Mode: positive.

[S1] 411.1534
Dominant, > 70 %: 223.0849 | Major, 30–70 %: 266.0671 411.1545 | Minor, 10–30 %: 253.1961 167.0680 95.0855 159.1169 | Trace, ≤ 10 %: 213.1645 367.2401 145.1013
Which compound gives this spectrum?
Low-mass fragments fit 159.1169 C12H15+, 145.1013 C11H13+, 95.0855 C7H11+. It comes off at 496 s.

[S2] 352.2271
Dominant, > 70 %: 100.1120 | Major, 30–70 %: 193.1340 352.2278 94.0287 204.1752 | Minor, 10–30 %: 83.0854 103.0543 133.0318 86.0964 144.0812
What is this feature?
Low-mass fragments fit 144.0812 C10H10N+, 103.0543 C8H7+, 100.1120 C6H14N+, 94.0287 C5H4NO+, 86.0964 C5H12N+, 83.0854 C6H11+. It comes off at 495 s.

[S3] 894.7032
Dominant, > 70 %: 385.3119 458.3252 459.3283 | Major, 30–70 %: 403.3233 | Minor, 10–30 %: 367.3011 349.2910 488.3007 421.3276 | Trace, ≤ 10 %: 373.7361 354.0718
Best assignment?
Ion formula probably C52H96NO10+. Another ion of the same compound would help confirm this. It comes off at 497 s.
Fragment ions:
  488.3007 = C28H42NO6+
  458.3252 = C28H44NO4+
  403.3233 = C29H41N+•
  385.3119 = C26H41O2+
  367.3011 = C26H39O+

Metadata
Species: Burkholderia
Mass spectrometer: Orbitrap ID-X
Preparation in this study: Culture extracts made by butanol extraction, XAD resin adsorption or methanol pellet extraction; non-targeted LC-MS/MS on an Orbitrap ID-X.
Sample metadata: method: Orbitrap ID-X LC-MS/MS; medium: 2S4G; extract: butanol
Project: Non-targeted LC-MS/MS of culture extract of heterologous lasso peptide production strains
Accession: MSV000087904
